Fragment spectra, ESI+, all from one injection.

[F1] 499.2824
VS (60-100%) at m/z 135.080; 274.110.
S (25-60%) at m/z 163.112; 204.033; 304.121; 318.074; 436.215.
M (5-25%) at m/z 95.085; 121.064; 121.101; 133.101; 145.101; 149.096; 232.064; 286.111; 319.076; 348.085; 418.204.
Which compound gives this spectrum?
By mass alone: 163.112 C11H15O+, 149.096 C10H13O+, 145.101 C11H13+, 135.080 C9H11O+, 133.101 C10H13+, 121.101 C9H13+, 95.085 C7H11+. Formula candidates: C25H43N2O6S+ (score 0.46, explains 86%). Retention time: 3.4 min.

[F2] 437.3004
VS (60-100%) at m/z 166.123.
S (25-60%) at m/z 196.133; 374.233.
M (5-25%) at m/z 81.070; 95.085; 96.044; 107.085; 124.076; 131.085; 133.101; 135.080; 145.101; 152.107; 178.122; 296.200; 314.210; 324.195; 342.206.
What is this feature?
Ion formula probably C24H41N2O5+. (p = 0.69). Retention time: 3.3 min.
Structure candidates for C24H40N2O5 [M+H]+, most likely first: CCCCC(NC(=O)C(CC(C)C)NC(=O)OCC1CCCCC1)C(O)c1c(C)c1=O 14%; other 86%
Peaks: m/z 374.233 C22H32NO4+ (loss of C2H9NO); m/z 342.206 C21H28NO3+ (loss of C3H13NO2); m/z 324.195 C21H26NO2+; m/z 196.133 C11H18NO2+; m/z 178.122 C11H16NO+; m/z 166.123 C10H16NO+; m/z 152.107 C9H14NO+; m/z 145.101 C11H13+; m/z 135.080 C9H11O+; m/z 133.101 C10H13+; m/z 131.085 C10H11+; m/z 124.076 C7H10NO+; m/z 107.085 C8H11+; m/z 96.044 C5H6NO+; m/z 95.085 C7H11+; m/z 81.070 C6H9+

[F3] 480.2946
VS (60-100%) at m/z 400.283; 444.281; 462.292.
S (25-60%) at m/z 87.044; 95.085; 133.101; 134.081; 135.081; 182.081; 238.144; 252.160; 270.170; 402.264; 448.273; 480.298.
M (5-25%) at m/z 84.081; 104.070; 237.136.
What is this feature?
Ion formula probably C26H42NO7+. (p = 0.82). Retention time: 3.2 min.
Peaks: m/z 480.298 C26H42NO7+ (precursor); m/z 402.264 C24H36NO4+ (loss of C2H6O3); m/z 400.283 C25H38NO3+ (loss of CH4O4); m/z 270.170 C14H24NO4+; m/z 252.160 C14H22NO3+; m/z 238.144 C13H20NO3+; m/z 237.136 C13H19NO3+•; m/z 182.081 C9H12NO3+; m/z 135.081 C9H11O+; m/z 134.081 C5H12NO3+; m/z 133.101 C10H13+; m/z 104.070 C4H10NO2+; m/z 95.085 C7H11+; m/z 87.044 C4H7O2+; m/z 84.081 C5H10N+

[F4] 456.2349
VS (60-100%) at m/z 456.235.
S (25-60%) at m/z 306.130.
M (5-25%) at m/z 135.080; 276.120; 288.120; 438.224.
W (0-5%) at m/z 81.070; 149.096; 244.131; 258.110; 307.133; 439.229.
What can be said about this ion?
Ion formula probably C24H35NNaO6+. This ion alone may not settle the call. (p = 0.66). Retention time: 3.6 min.
Peaks: m/z 456.235 C24H35NNaO6+ (precursor); m/z 438.224 C24H33NNaO5+ (loss of H2O); m/z 306.130 C14H21NNaO5+; m/z 288.120 C14H19NNaO4+; m/z 276.120 C13H19NNaO4+; m/z 258.110 C13H17NNaO3+; m/z 244.131 C13H19NNaO2+; m/z 149.096 C10H13O+; m/z 135.080 C9H11O+

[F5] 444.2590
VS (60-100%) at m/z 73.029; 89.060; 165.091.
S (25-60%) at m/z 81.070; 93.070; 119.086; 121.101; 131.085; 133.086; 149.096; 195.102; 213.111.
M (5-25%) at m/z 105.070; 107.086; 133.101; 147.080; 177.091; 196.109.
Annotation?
Ion formula probably C22H38NO8+. (p = 0.60). Retention time: 3.2 min.
Peaks: m/z 196.109 C11H16O3+•; m/z 195.102 C11H15O3+; m/z 177.091 C11H13O2+; m/z 165.091 C10H13O2+; m/z 149.096 C10H13O+; m/z 147.080 C10H11O+; m/z 133.101 C10H13+; m/z 133.086 C6H13O3+; m/z 131.085 C10H11+; m/z 121.101 C9H13+; m/z 119.086 C9H11+; m/z 107.086 C8H11+; m/z 105.070 C8H9+; m/z 93.070 C7H9+; m/z 89.060 C4H9O2+; m/z 81.070 C6H9+; m/z 73.029 C3H5O2+

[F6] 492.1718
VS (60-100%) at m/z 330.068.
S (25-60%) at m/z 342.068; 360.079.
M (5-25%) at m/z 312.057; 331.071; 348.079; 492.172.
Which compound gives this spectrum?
No annotation. Retention time: 3.4 min.

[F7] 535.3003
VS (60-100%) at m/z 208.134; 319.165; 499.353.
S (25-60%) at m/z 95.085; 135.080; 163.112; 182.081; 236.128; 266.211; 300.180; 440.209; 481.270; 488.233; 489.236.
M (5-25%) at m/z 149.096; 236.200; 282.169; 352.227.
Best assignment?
Ion formula probably C28H43N2O8+. (p = 0.58). Retention time: 3.5 min.
Peaks: m/z 489.236 C26H35NO8+•; m/z 481.270 C28H37N2O5+ (loss of 3 H2O); m/z 352.227 C23H30NO2+; m/z 319.165 C17H23N2O4+; m/z 300.180 C15H26NO5+; m/z 282.169 C15H24NO4+; m/z 266.211 C16H28NO2+; m/z 236.200 C15H26NO+; m/z 236.128 C13H18NO3+; m/z 208.134 C12H18NO2+; m/z 182.081 C9H12NO3+; m/z 163.112 C11H15O+; m/z 149.096 C10H13O+; m/z 135.080 C9H11O+; m/z 95.085 C7H11+

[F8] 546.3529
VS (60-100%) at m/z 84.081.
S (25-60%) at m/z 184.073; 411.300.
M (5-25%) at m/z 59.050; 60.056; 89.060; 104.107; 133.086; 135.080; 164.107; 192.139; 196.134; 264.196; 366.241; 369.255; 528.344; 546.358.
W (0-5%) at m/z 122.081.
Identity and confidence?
Ion formula probably C30H48N3O6+. (p = 0.58). Retention time: 3.3 min.
Peaks: m/z 546.358 C30H48N3O6+ (precursor); m/z 528.344 C30H46N3O5+ (loss of H2O); m/z 411.300 C26H39N2O2+; m/z 369.255 C23H33N2O2+; m/z 366.241 C21H34O5+•; m/z 264.196 C16H26NO2+; m/z 196.134 C11H18NO2+; m/z 192.139 C12H18NO+; m/z 184.073 C9H12O4+•; m/z 164.107 C10H14NO+; m/z 135.080 C9H11O+; m/z 122.081 C4H12NO3+; m/z 104.107 C5H14NO+; m/z 84.081 C5H10N+; m/z 59.050 C3H7O+

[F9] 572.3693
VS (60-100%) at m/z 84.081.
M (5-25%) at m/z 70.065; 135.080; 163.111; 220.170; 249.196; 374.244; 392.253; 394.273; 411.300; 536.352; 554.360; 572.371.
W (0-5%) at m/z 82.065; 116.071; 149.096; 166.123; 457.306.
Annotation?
Neutral losses: H2O to 554.360. Formula candidates: C32H50N3O6+ (score 0.63, explains 93%). If right, neutral C32H49N3O6, [M+H]+. If C32H50N3O6+: fragments: 554.360 C32H48N3O5+, 411.300 C26H39N2O2+, 394.273 C26H36NO2+, 392.253 C21H34N3O4+, 374.244 C21H32N3O3+, 249.196 C15H25N2O+, 220.170 C14H22NO+, 163.111 C11H15O+, 149.096 C10H13O+, 135.080 C9H11O+, 84.081 C5H10N+, 70.065 C4H8N+. Retention time: 3.3 min.

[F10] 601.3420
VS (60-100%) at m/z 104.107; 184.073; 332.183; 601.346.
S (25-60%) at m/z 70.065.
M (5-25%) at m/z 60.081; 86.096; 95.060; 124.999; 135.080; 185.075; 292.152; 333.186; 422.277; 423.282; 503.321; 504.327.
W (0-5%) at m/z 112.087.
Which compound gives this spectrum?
By mass alone: 135.080 C9H11O+, 112.087 C5H10N3+, 104.107 C5H14NO+, 95.060 C5H7N2+, 86.096 C5H12N+, 70.065 C4H8N+, 60.081 C3H10N+. Retention time: 3.3 min.

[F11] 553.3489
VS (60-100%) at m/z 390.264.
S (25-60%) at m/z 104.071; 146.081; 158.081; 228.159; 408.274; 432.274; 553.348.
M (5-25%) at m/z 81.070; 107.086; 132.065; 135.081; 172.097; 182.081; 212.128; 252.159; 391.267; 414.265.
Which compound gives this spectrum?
Ion formula probably C29H49N2O8+. (p = 0.65). Retention time: 3.2 min.
Peaks: m/z 553.348 C29H49N2O8+ (precursor); m/z 432.274 C25H38NO5+; m/z 408.274 C23H38NO5+; m/z 390.264 C23H36NO4+; m/z 252.159 C14H22NO3+; m/z 228.159 C12H22NO3+; m/z 212.128 C11H18NO3+; m/z 182.081 C9H12NO3+; m/z 172.097 C8H14NO3+; m/z 158.081 C7H12NO3+; m/z 146.081 C6H12NO3+; m/z 135.081 C9H11O+; m/z 132.065 C5H10NO3+; m/z 107.086 C8H11+; m/z 104.071 C4H10NO2+; m/z 81.070 C6H9+

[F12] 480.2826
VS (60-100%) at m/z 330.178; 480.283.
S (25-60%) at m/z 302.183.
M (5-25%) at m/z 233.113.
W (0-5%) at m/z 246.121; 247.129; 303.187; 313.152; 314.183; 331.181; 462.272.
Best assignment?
C26H39N3NaO4+; most likely C26H39N3O4 as [M+Na]+. No structure assigned. (p = 0.72). Retention time: 3.4 min.
Peaks: m/z 480.283 C26H39N3NaO4+ (precursor); m/z 462.272 C26H37N3NaO3+ (loss of H2O); m/z 330.178 C16H25N3NaO3+; m/z 302.183 C15H25N3NaO2+; m/z 246.121 C11H17N3NaO2+; m/z 233.113 C10H16N3NaO2+•

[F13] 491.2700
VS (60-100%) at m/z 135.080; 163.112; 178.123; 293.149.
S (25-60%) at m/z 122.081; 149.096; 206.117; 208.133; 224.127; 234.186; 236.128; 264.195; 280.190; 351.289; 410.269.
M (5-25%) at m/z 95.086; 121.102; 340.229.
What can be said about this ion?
By mass alone: 163.112 C11H15O+, 149.096 C10H13O+, 135.080 C9H11O+, 122.081 C4H12NO3+, 121.102 C9H13+, 95.086 C7H11+. Retention time: 3.5 min.

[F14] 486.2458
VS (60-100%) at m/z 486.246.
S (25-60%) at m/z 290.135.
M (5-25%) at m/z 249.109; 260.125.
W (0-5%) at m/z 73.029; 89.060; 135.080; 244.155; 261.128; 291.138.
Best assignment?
Ion formula probably C25H37NNaO7+. (p = 0.64). Retention time: 3.4 min.
Peaks: m/z 486.246 C25H37NNaO7+ (precursor); m/z 290.135 C14H21NNaO4+; m/z 260.125 C13H19NNaO3+; m/z 249.109 C12H18NaO4+; m/z 244.155 C12H22NO4+; m/z 135.080 C9H11O+; m/z 73.029 C3H5O2+

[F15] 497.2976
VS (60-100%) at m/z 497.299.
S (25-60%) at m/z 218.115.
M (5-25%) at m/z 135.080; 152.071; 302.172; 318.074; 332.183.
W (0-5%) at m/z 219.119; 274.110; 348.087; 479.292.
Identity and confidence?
Ion formula probably C27H42N2NaO5+. This ion alone may not settle the call. (p = 0.80). Retention time: 3.4 min.
Peaks: m/z 497.299 C27H42N2NaO5+ (precursor); m/z 332.183 C17H27NNaO4+; m/z 302.172 C16H25NNaO3+; m/z 218.115 C11H17NNaO2+; m/z 152.071 C8H10NO2+; m/z 135.080 C9H11O+

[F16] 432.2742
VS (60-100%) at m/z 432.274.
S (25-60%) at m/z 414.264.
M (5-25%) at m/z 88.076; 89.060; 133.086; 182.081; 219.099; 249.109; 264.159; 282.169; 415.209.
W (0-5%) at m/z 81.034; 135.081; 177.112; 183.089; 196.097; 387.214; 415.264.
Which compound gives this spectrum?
C25H38NO5+; most likely C25H37NO5 as [M+H]+. No structure assigned. (p = 0.88). Retention time: 3.2 min.
Peaks: m/z 432.274 C25H38NO5+ (precursor); m/z 414.264 C25H36NO4+ (loss of H2O); m/z 282.169 C15H24NO4+; m/z 264.159 C15H22NO3+; m/z 196.097 C10H14NO3+; m/z 183.089 C9H13NO3+•; m/z 182.081 C9H12NO3+; m/z 135.081 C9H11O+; m/z 88.076 C4H10NO+; m/z 81.034 C5H5O+

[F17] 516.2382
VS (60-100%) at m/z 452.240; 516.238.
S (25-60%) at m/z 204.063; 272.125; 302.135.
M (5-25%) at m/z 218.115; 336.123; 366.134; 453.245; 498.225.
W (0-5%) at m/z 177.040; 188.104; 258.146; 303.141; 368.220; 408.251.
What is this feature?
Formula candidates: C26H39NNaO6S+ (score 0.21, explains 96%); C21H43NO9PS+ (score 0.10, explains 96%). Retention time: 3.5 min.

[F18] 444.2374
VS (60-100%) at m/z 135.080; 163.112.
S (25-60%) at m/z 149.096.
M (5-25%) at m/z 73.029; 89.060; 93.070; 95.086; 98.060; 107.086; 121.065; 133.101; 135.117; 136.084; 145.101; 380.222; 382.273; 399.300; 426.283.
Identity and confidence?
The ion is C25H34NO6+. A better scan would help confirm this. (p = 0.93). Retention time: 3.6 min.
Peaks: m/z 380.222 C24H30NO3+ (loss of CH2O2 + H2O); m/z 163.112 C11H15O+; m/z 149.096 C10H13O+; m/z 145.101 C11H13+; m/z 135.117 C10H15+; m/z 135.080 C9H11O+; m/z 133.101 C10H13+; m/z 121.065 C8H9O+; m/z 107.086 C8H11+; m/z 98.060 C5H8NO+; m/z 95.086 C7H11+; m/z 93.070 C7H9+; m/z 73.029 C3H5O2+

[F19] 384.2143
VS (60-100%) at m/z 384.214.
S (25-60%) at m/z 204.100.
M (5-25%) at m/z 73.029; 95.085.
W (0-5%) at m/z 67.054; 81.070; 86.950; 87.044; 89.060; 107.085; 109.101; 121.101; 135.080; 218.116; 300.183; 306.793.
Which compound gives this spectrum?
C21H31NNaO4+; most likely C21H31NO4 as [M+Na]+. No structure assigned. This ion alone may not settle the call. (p = 0.86). Retention time: 3.4 min.
Peaks: m/z 384.214 C21H31NNaO4+ (precursor); m/z 218.116 C11H17NNaO2+; m/z 204.100 C10H15NNaO2+; m/z 135.080 C9H11O+; m/z 121.101 C9H13+; m/z 109.101 C8H13+; m/z 107.085 C8H11+; m/z 95.085 C7H11+; m/z 87.044 C4H7O2+; m/z 81.070 C6H9+; m/z 73.029 C3H5O2+; m/z 67.054 C5H7+

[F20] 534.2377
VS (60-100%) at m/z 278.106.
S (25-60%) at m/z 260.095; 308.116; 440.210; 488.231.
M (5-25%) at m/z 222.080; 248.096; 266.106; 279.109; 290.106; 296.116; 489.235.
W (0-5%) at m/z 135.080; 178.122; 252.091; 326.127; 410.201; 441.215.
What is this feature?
Neutral losses: CH2O2 to 488.231. Retention time: 3.6 min.

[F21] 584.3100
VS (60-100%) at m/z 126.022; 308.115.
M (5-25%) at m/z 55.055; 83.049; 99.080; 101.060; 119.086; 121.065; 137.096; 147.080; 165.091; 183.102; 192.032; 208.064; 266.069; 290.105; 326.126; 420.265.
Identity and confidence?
By mass alone: 137.096 C9H13O+, 121.065 C8H9O+, 119.086 C9H11+, 101.060 C5H9O2+, 99.080 C6H11O+, 83.049 C5H7O+, 55.055 C4H7+. Formula candidates: C26H50NO11S+ (score 0.08, explains 97%). Retention time: 3.2 min.

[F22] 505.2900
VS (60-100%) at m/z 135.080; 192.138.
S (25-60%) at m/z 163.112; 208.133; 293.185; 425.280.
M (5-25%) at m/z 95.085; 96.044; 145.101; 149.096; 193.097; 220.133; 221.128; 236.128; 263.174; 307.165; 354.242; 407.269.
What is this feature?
C27H41N2O7+; most likely C27H40N2O7 as [M+H]+. No structure assigned. (p = 0.78). Retention time: 3.6 min.
Peaks: m/z 425.280 C26H37N2O3+ (loss of CH4O4); m/z 407.269 C26H35N2O2+ (loss of CH6O5); m/z 354.242 C23H32NO2+; m/z 307.165 C16H23N2O4+; m/z 293.185 C16H25N2O3+; m/z 263.174 C15H23N2O2+; m/z 236.128 C13H18NO3+; m/z 221.128 C12H17N2O2+; m/z 220.133 C13H18NO2+; m/z 208.133 C12H18NO2+; m/z 193.097 C10H13N2O2+; m/z 192.138 C12H18NO+; m/z 163.112 C11H15O+; m/z 149.096 C10H13O+; m/z 145.101 C11H13+; m/z 135.080 C9H11O+; m/z 96.044 C5H6NO+; m/z 95.085 C7H11+

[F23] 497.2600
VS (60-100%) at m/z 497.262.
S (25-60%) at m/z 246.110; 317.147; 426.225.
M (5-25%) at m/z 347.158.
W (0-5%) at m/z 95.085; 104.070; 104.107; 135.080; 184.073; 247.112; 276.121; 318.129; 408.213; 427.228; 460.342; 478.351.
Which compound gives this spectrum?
Formula candidates: C23H37N4O8+ (score 0.09, explains 86%). Retention time: 3.7 min.

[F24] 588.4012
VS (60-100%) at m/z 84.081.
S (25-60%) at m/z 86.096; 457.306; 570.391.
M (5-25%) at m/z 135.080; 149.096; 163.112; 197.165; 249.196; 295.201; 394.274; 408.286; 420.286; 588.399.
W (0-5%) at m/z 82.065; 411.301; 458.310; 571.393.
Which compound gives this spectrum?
Ion formula probably C33H54N3O6+. A better scan would help confirm this. (p = 0.73). Retention time: 3.5 min.
Peaks: m/z 588.399 C33H54N3O6+ (precursor); m/z 570.391 C33H52N3O5+ (loss of H2O); m/z 457.306 C27H41N2O4+; m/z 420.286 C23H38N3O4+; m/z 411.301 C26H39N2O2+; m/z 408.286 C22H38N3O4+; m/z 394.274 C26H36NO2+; m/z 295.201 C16H27N2O3+; m/z 249.196 C15H25N2O+; m/z 197.165 C11H21N2O+; m/z 163.112 C11H15O+; m/z 149.096 C10H13O+; m/z 135.080 C9H11O+; m/z 86.096 C5H12N+; m/z 84.081 C5H10N+

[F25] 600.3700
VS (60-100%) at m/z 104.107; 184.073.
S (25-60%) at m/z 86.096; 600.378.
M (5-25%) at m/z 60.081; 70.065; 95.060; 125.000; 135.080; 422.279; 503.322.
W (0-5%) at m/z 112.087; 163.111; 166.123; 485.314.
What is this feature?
By mass alone: 135.080 C9H11O+, 104.107 C5H14NO+, 95.060 C5H7N2+, 86.096 C5H12N+, 70.065 C4H8N+, 60.081 C3H10N+. Retention time: 3.3 min.

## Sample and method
Source given for the study: environmental samples
Instrument: Q Exactive
Preparation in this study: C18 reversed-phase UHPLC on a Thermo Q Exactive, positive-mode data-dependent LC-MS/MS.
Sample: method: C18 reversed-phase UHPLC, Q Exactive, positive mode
Title: EMP 500 Metabolomics
Accession: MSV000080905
